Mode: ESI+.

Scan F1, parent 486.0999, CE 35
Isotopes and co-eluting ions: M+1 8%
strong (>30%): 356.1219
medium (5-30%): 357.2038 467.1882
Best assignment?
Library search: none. Formula candidates: C27H20NO6S+, score 0.09. Eluted at 1464 s.

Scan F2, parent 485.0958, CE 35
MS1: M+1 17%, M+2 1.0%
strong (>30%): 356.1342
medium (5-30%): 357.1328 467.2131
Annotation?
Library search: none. Formula candidates: C21H22KN2O9+, score 0.20. Eluted at 1481 s.

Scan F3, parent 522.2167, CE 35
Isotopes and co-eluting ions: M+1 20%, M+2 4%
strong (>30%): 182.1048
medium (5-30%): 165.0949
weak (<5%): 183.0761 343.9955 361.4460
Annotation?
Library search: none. No confident formula. Eluted at 1447 s.

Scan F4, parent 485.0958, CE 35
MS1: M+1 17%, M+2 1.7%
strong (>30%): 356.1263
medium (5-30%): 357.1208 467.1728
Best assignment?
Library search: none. Formula candidates: C21H22KN2O9+, score 0.24. Eluted at 1471 s.

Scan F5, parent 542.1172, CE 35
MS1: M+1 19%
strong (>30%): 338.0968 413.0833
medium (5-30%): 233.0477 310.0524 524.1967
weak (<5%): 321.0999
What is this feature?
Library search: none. Formula candidates: C26H21N3NaO9+, score 0.31. Eluted at 1448 s.

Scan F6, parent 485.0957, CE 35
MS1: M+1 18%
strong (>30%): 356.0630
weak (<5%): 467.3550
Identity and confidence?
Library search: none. Formula candidates: C24H18N2NaO8+, score 0.31. Eluted at 1451 s.

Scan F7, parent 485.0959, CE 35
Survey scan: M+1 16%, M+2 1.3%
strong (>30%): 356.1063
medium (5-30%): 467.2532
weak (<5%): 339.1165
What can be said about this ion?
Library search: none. No confident formula. Eluted at 1484 s.

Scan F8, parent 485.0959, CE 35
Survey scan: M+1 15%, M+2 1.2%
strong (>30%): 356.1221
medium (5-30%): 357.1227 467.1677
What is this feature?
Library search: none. Formula candidates: C21H22KN2O9+, score 0.24. Eluted at 1475 s.

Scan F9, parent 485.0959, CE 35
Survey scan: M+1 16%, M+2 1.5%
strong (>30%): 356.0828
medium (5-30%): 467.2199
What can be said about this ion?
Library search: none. No confident formula. Eluted at 1486 s.

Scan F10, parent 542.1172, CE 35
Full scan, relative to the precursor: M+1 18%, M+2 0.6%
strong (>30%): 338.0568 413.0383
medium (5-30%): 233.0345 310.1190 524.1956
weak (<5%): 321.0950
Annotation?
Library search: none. Formula candidates: C26H21N3NaO9+, score 0.35. Eluted at 1465 s.

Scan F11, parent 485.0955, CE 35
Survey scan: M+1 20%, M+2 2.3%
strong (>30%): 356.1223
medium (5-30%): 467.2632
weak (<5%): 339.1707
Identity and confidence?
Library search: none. No confident formula. Eluted at 1446 s.

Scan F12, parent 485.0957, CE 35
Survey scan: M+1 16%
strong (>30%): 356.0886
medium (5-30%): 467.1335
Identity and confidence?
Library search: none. No confident formula. Eluted at 1453 s.

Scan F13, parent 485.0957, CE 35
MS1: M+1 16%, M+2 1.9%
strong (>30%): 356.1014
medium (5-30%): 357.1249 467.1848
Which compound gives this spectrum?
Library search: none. Formula candidates: C24H18N2NaO8+, score 0.23. Eluted at 1477 s.

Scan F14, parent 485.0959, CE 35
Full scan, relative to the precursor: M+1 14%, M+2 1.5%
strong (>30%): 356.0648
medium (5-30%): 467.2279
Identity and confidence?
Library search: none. Formula candidates: C24H18N2NaO8+, score 0.11. Eluted at 1482 s.

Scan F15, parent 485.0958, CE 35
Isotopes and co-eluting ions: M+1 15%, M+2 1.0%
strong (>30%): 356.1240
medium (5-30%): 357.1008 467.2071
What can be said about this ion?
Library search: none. Formula candidates: C21H22KN2O9+, score 0.21. Eluted at 1466 s.

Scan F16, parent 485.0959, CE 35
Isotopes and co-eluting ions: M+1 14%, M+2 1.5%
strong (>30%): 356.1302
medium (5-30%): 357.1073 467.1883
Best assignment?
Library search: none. No confident formula. Eluted at 1483 s.

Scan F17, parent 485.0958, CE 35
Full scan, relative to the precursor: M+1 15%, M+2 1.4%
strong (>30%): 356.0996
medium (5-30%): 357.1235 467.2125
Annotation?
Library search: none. Formula candidates: C24H18N2NaO8+, score 0.26. Eluted at 1473 s.

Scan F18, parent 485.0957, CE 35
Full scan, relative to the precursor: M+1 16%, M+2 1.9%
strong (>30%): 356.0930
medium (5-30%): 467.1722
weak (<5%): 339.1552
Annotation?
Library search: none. Formula candidates: C24H18N2NaO8+, score 0.22. Eluted at 1476 s.

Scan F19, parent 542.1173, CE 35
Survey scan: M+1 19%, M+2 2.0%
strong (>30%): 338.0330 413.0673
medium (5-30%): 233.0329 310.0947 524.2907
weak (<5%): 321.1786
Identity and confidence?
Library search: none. Formula candidates: C26H21N3NaO9+, score 0.17. Eluted at 1456 s.

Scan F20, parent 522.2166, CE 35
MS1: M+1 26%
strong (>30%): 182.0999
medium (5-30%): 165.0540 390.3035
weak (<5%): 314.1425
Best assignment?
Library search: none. Formula candidates: C26H36NO8S+, score 0.10. Eluted at 1444 s.

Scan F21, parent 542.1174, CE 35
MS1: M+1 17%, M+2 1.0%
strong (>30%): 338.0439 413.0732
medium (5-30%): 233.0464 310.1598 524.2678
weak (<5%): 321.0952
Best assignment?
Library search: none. Formula candidates: C26H21N3NaO9+, score 0.22. Eluted at 1463 s.

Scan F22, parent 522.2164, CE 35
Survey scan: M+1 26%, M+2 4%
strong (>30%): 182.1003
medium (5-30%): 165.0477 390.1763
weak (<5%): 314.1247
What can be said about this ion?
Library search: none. No confident formula. Eluted at 1448 s.

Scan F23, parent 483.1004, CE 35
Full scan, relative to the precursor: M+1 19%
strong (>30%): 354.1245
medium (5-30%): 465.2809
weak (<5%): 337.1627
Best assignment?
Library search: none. No confident formula. Eluted at 1465 s.

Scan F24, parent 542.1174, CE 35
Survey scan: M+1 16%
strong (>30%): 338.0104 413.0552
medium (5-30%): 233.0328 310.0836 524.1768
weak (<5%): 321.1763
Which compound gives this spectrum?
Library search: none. Formula candidates: C19H30NO13P2+, score 0.23; C19H28NO15S+, score 0.15. Eluted at 1475 s.

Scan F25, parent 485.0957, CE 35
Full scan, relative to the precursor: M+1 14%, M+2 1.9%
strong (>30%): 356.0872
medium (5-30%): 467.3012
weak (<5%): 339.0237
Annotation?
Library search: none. Formula candidates: C19H27KO10P+, score 0.45. Eluted at 1444 s.

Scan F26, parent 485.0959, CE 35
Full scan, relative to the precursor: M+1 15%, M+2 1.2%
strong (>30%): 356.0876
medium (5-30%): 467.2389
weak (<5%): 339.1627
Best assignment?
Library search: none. No confident formula. Eluted at 1474 s.

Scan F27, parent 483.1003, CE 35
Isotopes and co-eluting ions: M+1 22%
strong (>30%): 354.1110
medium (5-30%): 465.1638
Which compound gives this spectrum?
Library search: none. Formula candidates: C27H19N2O5S+, score 0.18. Eluted at 1458 s.

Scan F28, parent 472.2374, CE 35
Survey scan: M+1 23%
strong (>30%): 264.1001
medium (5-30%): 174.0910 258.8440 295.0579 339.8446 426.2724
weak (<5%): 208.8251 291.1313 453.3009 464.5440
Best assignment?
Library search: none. Formula candidates: C23H40NO5P2+, score 0.10. Eluted at 1469 s.

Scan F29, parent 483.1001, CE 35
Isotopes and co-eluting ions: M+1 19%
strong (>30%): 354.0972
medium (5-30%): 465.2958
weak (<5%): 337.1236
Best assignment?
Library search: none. No confident formula. Eluted at 1472 s.

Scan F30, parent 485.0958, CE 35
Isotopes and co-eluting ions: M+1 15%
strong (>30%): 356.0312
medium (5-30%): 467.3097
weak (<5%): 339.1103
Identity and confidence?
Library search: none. Formula candidates: C19H22N2O11P+, score 0.12. Eluted at 1457 s.

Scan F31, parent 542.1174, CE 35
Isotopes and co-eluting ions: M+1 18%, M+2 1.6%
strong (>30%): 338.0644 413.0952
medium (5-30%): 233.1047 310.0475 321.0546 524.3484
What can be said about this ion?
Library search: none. Formula candidates: C26H21N3NaO9+, score 0.13. Eluted at 1467 s.

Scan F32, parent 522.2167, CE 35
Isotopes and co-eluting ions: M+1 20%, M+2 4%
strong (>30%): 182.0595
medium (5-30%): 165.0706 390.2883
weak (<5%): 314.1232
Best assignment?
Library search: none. Formula candidates: C22H36NO13+, score 0.48. Fragments with one fitting formula: 165.0706 C13H9+. Eluted at 1446 s.

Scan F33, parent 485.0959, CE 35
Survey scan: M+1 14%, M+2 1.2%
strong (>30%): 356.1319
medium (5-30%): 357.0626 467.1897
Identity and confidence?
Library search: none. No confident formula. Eluted at 1456 s.

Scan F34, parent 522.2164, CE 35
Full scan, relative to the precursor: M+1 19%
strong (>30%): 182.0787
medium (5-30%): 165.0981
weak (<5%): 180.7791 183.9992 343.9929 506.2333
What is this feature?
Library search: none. No confident formula. Eluted at 1450 s.

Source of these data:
Listed for the study as a whole: Petroselinum crispum, blank sample
Mass spectrometer: LTQ-FT (Thermo Fisher Scientific)
Sample: cultivar: Paramount; tissue: root; treatment: cultivation shelf grown, 34S labeled; organism: Petroselinum crispum
Project: LC-MS analysis of parsley
